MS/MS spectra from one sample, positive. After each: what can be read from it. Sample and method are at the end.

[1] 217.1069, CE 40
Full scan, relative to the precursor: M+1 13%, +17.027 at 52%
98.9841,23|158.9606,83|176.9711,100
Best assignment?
Likely inorganic or metal-containing ion. Observed at 16.7 min.

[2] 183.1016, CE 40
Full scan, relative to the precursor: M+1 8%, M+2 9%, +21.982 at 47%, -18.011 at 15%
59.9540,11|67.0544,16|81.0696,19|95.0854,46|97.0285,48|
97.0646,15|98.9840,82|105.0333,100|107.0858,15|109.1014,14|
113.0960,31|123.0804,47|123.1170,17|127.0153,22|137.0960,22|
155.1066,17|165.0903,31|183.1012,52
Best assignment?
Likely formula C10H14O3 ([M+H]+, ion C10H15O3+). Observed at 16.7 min.
Peak formulas, by exact mass: 183.1012 C10H15O3+ (precursor); 165.0903 C10H13O2+ loss of H2O; 155.1066 C9H15O2+ loss of CO; 137.0960 C9H13O+ loss of CH2O2; 123.0804 C8H11O+ loss of C2H4O2; 113.0960 C7H13O+ loss of C3H2O2; 109.1014 C8H13+ loss of C2H2O3; 107.0858 C8H11+ loss of C2H4O3; 105.0333 C7H5O+ loss of C3H10O2; 97.0646 C6H9O+ loss of C4H6O2; 97.0285 C5H5O2+ loss of C5H10O; 95.0854 C7H11+ loss of C3H4O3; 81.0696 C6H9+; 67.0544 C5H7+

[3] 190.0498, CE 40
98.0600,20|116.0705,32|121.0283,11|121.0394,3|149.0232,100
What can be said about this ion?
Best ion formula, uncertain: C10H8NO3+. The spectrum may be mixed. Observed at 16.8 min.
Peak formulas, by exact mass: 149.0232 C8H5O3+ loss of C2H3N; 121.0283 C7H5O2+ loss of C3H3NO

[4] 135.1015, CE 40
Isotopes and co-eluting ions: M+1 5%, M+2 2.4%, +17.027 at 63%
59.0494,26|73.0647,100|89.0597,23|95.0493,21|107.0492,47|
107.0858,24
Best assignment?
Likely formula C6H14O3 ([M+H]+, ion C6H15O3+). A better scan would help confirm this. Observed at 16.8 min.
Structure candidates for C6H14O3 [M+H]+, most likely first: 0.30 Diglyme, COCCOCCOC; 0.26 1,2,6-Hexanetriol, OCCCCC(O)CO; 0.04 1-(1-methoxypropoxy)ethanol, CCC(OC)OC(C)O; 0.40 none of these
Peak formulas, by exact mass: 89.0597 C4H9O2+ loss of C2H6O; 73.0647 C4H9O+ loss of C2H6O2; 59.0494 C3H7O+ loss of C3H8O2

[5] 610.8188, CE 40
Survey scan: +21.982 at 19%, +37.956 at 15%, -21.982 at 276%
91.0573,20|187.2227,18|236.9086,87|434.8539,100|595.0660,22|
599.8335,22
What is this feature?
Likely inorganic or metal-containing ion. Observed at 16.8 min.

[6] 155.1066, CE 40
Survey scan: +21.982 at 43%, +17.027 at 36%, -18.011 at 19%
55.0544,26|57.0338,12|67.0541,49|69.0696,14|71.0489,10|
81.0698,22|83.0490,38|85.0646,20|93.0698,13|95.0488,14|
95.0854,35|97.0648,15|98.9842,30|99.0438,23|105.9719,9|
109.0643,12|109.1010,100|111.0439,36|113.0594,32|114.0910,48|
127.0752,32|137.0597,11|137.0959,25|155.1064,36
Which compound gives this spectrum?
Likely formula C9H14O2 ([M+H]+, ion C9H15O2+). Observed at 16.9 min.
Peak formulas, by exact mass: 155.1064 C9H15O2+ (precursor); 137.0959 C9H13O+ loss of H2O; 127.0752 C7H11O2+ loss of C2H4; 113.0594 C6H9O2+ loss of C3H6; 111.0439 C6H7O2+ loss of C3H8; 109.1010 C8H13+ loss of CH2O2; 109.0643 C7H9O+ loss of C2H6O; 99.0438 C5H7O2+ loss of C4H8; 97.0648 C6H9O+ loss of C3H6O; 95.0854 C7H11+ loss of C2H4O2; 95.0488 C6H7O+ loss of C3H8O; 93.0698 C7H9+ loss of C2H6O2; 85.0646 C5H9O+ loss of C4H6O; 83.0490 C5H7O+ loss of C4H8O; 81.0698 C6H9+ loss of C3H6O2; 71.0489 C4H7O+ loss of C5H8O; 69.0696 C5H9+ loss of C4H6O2; 67.0541 C5H7+ loss of C4H8O2; 57.0338 C3H5O+ loss of C6H10O; 55.0544 C4H7+

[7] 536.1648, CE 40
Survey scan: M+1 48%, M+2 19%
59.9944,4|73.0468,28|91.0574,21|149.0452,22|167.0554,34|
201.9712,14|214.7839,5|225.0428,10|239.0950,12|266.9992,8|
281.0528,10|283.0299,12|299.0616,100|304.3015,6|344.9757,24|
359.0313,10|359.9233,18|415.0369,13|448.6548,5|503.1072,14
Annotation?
Likely siloxane background ion. Observed at 16.9 min.

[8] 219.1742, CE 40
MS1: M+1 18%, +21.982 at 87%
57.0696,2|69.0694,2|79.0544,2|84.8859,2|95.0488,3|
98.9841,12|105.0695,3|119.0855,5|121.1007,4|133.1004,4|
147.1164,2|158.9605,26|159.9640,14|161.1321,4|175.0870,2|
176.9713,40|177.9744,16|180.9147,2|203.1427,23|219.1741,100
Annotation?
Best ion formula, uncertain: C15H23O+. Observed at 16.9 min.

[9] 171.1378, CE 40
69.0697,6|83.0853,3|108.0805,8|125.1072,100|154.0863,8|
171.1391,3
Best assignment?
Best ion formula, uncertain: C10H19O2+. The spectrum may be mixed. Observed at 17.0 min.

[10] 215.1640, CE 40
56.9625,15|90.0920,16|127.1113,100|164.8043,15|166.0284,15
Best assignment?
Best ion formula, uncertain: C12H23O3+. The spectrum may be mixed. Observed at 17.0 min.
Peak formulas, by exact mass: 127.1113 C8H15O+ loss of C4H8O2

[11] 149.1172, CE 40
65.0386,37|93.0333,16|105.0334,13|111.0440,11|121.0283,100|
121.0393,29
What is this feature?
Best ion formula, uncertain: C7H17O3+. The spectrum may be mixed. Observed at 17.1 min.

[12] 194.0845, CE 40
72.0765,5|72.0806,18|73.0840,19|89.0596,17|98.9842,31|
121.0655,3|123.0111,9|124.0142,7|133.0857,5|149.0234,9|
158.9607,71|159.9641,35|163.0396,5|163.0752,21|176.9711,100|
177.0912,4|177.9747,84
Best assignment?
Composition C7H16NO3S+; not identified further. Another ion of the same compound would help confirm this. Much of the strong signal is not assigned to this ion. The spectrum may be mixed. Observed at 17.1 min.

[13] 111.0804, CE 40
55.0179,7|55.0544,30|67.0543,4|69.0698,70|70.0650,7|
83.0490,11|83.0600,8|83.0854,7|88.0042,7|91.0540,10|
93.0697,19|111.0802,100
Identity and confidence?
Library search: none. No formula scored well. Neutral losses: C2H2O to 69.0698. Small ions: 93.0697 C7H9+, 83.0854 C6H11+, 83.0600 C4H7N2+, 83.0490 C5H7O+, 70.0650 C4H8N+, 69.0698 C5H9+, 67.0543 C5H7+, 55.0544 C4H7+, 55.0179 C3H3O+. The spectrum may be mixed. Observed at 17.1 min.

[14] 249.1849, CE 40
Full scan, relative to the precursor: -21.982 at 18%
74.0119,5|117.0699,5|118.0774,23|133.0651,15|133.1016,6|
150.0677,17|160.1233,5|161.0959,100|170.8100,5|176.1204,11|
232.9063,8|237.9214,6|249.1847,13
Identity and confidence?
Likely formula C16H24O2 ([M+H]+, ion C16H25O2+). Observed at 17.1 min.
Peak formulas, by exact mass: 249.1847 C16H25O2+ (precursor); 176.1204 C12H16O+•; 161.0959 C11H13O+ loss of C5H12O; 150.0677 C9H10O2+•; 133.1016 C10H13+; 133.0651 C9H9O+; 118.0774 C9H10+•; 117.0699 C9H9+

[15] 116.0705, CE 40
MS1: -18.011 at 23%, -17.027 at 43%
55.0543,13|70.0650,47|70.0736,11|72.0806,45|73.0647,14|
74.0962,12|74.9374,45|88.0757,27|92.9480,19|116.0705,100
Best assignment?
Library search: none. No formula scored well. Neutral losses: CO to 88.0757, HNCO to 73.0647, CO2 to 72.0806, CH2O2 to 70.0650. Small ions: 88.0757 C4H10NO+, 73.0647 C4H9O+, 72.0806 C4H10N+, 70.0650 C4H8N+, 55.0543 C4H7+. Commonly read as 70.0650 (proline immonium), though other structures fit. Observed at 17.2 min.

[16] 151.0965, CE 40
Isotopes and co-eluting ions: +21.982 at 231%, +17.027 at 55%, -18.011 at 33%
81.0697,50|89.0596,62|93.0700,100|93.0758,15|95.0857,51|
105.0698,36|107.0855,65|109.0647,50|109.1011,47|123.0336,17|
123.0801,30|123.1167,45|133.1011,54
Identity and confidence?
Likely formula C6H14O4 ([M+H]+, ion C6H15O4+). Much of the strong signal is not assigned to this ion. Observed at 17.2 min.

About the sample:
Mass spectrometer: Thermo Q Exactive HF-X Orbitrap
Run type: pooled QC
Method: data-dependent MS/MS, positive mode
Sample metadata: chromatography: HILIC; SeQuant ZIC- pHILIC (150 x 2.1mm,5um); material: Brain
Data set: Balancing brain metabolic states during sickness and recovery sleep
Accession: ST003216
